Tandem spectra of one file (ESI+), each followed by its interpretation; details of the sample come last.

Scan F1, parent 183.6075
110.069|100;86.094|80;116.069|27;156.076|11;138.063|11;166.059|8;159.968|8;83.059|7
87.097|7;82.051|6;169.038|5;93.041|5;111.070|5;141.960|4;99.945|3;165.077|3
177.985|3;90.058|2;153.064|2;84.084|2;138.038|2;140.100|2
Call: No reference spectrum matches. No formula scored well. Eluted at 0.5 min.

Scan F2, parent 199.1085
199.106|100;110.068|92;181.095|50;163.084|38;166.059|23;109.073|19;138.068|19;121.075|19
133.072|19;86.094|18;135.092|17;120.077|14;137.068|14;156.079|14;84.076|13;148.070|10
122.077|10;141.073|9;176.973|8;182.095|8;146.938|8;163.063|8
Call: The ion is C9H15N2O3+. A better scan would help confirm this. Eluted at 0.5 min.

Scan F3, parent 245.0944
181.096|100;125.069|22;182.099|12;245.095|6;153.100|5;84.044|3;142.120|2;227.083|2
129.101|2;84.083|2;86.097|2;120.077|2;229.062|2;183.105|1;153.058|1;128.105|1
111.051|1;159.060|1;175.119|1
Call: [M+H]+ of C10H16N2O3S; a weak lead is Cyclo(L-Pro-OMet), C[S+]([O-])CCC1NC(=O)C2CCCN2C1=O or something close to it. Likely class: Carboxylic acids and derivatives. (p = 0.62). Eluted at 0.6 min.
Peak assignments: m/z 245.095 precursor | m/z 181.096 C9H13N2O2+ | m/z 153.100 C8H13N2O+ | m/z 125.069 C6H9N2O+
Structure candidates for C10H16N2O3S [M+H]+, most likely first: Cyclo(L-Pro-OMet), C[S+]([O-])CCC1NC(=O)C2CCCN2C1=O 0.62 | other 0.38

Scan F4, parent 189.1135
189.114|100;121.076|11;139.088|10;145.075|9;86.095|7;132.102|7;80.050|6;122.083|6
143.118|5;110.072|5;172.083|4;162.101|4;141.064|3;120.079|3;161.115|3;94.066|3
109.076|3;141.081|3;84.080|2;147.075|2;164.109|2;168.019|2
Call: Ion C10H13N4+, likely [M+H]+ of C10H12N4; structure open. Eluted at 0.6 min.

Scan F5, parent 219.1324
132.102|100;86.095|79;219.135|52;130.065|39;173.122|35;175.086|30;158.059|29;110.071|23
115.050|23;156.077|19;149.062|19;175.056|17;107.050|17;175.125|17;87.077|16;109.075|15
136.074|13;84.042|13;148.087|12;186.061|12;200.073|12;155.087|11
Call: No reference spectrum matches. No formula scored well. Small ions: 132.102 C6H14NO2+, 86.095 C5H12N+. Commonly read as 86.095 (leucine or isoleucine immonium), though other structures fit. Eluted at 0.6 min.

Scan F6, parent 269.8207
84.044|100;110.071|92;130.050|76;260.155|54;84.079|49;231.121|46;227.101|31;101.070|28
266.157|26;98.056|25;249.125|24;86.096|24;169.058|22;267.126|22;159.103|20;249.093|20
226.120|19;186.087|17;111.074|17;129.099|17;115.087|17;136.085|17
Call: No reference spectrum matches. No formula scored well. Eluted at 0.6 min.

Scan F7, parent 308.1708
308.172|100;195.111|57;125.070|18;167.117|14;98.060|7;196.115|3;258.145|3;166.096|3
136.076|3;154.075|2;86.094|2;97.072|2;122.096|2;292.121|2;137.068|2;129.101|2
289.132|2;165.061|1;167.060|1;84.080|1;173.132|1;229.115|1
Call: Ion C14H22N5O3+, likely [M+H]+ of C14H21N5O3; structure open. (p = 0.80). Eluted at 0.6 min.
Peak assignments: m/z 308.172 precursor | m/z 195.111 C10H15N2O2+ | m/z 167.117 C9H15N2O+ | m/z 166.096 C8H12N3O+ | m/z 136.076 C8H10NO+ | m/z 125.070 C6H9N2O+ | m/z 98.060 C5H8NO+

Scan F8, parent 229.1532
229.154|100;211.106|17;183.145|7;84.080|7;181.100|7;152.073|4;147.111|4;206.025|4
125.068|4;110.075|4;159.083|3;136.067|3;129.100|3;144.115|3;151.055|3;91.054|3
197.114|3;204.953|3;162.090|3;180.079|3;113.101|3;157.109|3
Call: The ion is C11H21N2O3+. A better scan would help confirm this. Eluted at 0.7 min.

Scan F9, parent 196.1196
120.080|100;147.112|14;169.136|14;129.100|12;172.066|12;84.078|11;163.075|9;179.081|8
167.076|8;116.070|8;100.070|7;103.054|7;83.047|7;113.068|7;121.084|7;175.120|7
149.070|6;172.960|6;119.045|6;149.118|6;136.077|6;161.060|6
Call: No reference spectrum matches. No formula scored well. Eluted at 0.7 min.

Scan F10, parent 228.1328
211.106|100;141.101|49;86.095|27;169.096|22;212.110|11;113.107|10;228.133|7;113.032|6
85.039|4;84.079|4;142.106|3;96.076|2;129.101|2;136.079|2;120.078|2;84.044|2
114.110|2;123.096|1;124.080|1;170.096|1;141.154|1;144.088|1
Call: Ion C10H18N3O3+, likely [M+H]+ of C10H17N3O3; structure open. Likely class: Carboxylic acids and derivatives. (p = 0.88). Eluted at 0.7 min.
Peak assignments: m/z 228.133 precursor | m/z 211.106 C10H15N2O3+ | m/z 169.096 C8H13N2O2+ | m/z 141.101 C7H13N2O+ | m/z 113.107 C6H13N2+ | m/z 86.095 C5H12N+ | m/z 85.039 C3H5N2O+
Structure candidates for C10H17N3O3 [M+H]+, most likely first: Cordycedipeptide A, CCC(C)C1NC(=O)C(CC(N)=O)NC1=O 0.39 | CC(C)CC1NC(=O)C(CC(N)=O)NC1=O 0.20 | other 0.41

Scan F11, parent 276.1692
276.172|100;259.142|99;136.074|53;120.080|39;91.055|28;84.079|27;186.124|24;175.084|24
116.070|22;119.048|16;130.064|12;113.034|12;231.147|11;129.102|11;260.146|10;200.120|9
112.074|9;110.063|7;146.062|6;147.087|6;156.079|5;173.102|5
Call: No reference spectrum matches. Tentative formulas, best first: C15H22N3O2+ (score 0.81, explains 87%). Top candidate: [M+H]+ of C15H21N3O2. Under C15H22N3O2+: fragments: 259.142 C15H19N2O2+, 231.147 C14H19N2O+, 186.124 C8H16N3O2+, 175.084 C10H11N2O+, 156.079 C11H10N+, 136.074 C8H10NO+, 130.064 C9H8N+, 129.102 C6H13N2O+, 120.080 C8H10N+, 119.048 C8H7O+, 116.070 C5H10NO2+, 113.034 C4H5N2O2+, 112.074 C6H10NO+, 91.055 C7H7+, 84.079 C5H10N+. Mass differences fit NH3 to 259.142, CH3NO to 231.147. Eluted at 0.7 min.

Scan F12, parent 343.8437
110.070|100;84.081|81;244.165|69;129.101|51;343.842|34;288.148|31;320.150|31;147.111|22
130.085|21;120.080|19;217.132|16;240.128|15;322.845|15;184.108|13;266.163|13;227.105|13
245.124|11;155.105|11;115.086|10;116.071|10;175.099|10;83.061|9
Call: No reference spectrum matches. No formula scored well. Small ions: 116.071 C5H10NO2+, 115.086 C5H11N2O+, 84.081 C5H10N+, 83.061 C4H7N2+. Commonly read as 84.081 (lysine or pipecolate immonium), though other structures fit. Eluted at 0.7 min.

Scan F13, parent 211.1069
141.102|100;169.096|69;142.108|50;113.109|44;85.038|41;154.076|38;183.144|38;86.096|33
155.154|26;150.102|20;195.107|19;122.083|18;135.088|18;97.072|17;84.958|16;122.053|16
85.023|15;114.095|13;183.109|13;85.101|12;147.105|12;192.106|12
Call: The ion is C10H15N2O3+. A better scan would help confirm this. Eluted at 0.7 min.

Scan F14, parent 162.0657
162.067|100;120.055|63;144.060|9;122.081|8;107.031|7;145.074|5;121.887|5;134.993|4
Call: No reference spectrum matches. Tentative formulas, best first: C8H8N3O+ (score 0.43, explains 35%). Eluted at 0.8 min.

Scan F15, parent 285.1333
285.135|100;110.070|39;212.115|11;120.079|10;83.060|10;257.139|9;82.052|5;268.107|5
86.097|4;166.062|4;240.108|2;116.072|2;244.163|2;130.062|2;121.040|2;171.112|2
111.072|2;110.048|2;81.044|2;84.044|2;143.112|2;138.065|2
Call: [M+H]+ of C15H16N4O2; a weak lead is CYCLO(-HIS-PHE), O=C1NC(Cc2cnc[nH]2)C(=O)NC1Cc1ccccc1 or something close to it. Likely class: Carboxylic acids and derivatives. (p = 0.60). Eluted at 0.8 min.
Peak assignments: m/z 285.135 precursor | m/z 268.107 C15H14N3O2+ | m/z 257.139 C14H17N4O+ | m/z 212.115 C13H14N3+ | m/z 166.062 C12H8N+ | m/z 121.040 C6H5N2O+ | m/z 120.079 C8H10N+ | m/z 110.070 C5H8N3+ | m/z 86.097 C5H12N+ | m/z 84.044 C4H6NO+ | m/z 83.060 C4H7N2+ | m/z 81.044 C4H5N2+
Structure candidates for C15H16N4O2 [M+H]+, most likely first: CYCLO(-HIS-PHE), O=C1NC(Cc2cnc[nH]2)C(=O)NC1Cc1ccccc1 0.60 | other 0.40

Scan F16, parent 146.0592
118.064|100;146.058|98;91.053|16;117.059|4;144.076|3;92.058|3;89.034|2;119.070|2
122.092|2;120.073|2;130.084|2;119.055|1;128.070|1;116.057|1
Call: The ion is C9H8NO+. A better scan would help confirm this. (p = 0.97). Eluted at 0.9 min.
Peak assignments: m/z 146.058 precursor | m/z 118.064 C8H8N+ | m/z 91.053 C7H7+

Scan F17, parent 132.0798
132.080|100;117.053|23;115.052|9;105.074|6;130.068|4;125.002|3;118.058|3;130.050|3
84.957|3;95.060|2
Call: The ion is C9H10N+. A better scan would help confirm this. Eluted at 0.9 min.

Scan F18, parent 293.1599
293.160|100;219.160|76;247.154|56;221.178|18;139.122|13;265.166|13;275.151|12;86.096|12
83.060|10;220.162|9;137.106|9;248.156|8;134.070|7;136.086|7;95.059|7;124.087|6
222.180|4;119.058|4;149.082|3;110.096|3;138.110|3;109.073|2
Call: The ion is C14H21N4O3+. Eluted at 0.9 min.

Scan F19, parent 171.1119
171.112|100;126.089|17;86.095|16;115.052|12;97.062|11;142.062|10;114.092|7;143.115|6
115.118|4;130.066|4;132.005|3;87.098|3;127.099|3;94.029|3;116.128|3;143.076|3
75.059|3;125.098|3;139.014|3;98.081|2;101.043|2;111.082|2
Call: The ion is C8H15N2O2+. A better scan would help confirm this. Eluted at 1.0 min.

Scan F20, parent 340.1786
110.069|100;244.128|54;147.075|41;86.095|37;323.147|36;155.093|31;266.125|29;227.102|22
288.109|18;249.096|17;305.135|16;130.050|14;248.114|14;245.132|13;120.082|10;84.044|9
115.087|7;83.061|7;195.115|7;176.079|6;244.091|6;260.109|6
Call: [M+H]+ of C18H21N5O2; a weak lead is Alogliptin, Cn1c(=O)cc(N2CCCC(N)C2)n(Cc2ccccc2C#N)c1=O or something close to it. A better scan would help confirm this. (p = 0.65). Eluted at 1.0 min.
Peak assignments: m/z 323.147 C18H19N4O2+ | m/z 305.135 C18H17N4O+ | m/z 266.125 C16H16N3O+ | m/z 195.115 C15H15+ | m/z 176.079 C9H10N3O+ | m/z 115.087 C5H11N2O+ | m/z 110.069 C5H8N3+ | m/z 86.095 C5H12N+ | m/z 84.044 C4H6NO+ | m/z 83.061 C4H7N2+
Structure candidates for C18H21N5O2 [M+H]+, most likely first: Alogliptin, Cn1c(=O)cc(N2CCCC(N)C2)n(Cc2ccccc2C#N)c1=O 0.39 | other 0.61

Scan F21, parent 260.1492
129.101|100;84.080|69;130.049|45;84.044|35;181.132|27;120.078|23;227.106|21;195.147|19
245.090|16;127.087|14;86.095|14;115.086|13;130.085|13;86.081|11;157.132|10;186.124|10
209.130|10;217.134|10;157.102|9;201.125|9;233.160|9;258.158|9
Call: Ion formula probably C12H22NO5+. This spectrum alone may not be enough to confirm it. Eluted at 1.0 min.

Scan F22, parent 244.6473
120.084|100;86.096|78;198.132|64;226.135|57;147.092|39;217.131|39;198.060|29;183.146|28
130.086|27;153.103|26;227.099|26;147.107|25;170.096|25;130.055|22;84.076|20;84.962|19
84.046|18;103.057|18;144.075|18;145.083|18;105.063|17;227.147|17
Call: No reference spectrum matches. No formula scored well. Eluted at 1.0 min.

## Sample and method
Organism listed for the study: Escherichia coli
Acquired on: maXis 4G
This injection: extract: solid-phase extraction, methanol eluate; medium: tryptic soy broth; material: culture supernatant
Dataset: AMG Bloom Attack
Tags: bacteria, cultures, bloom
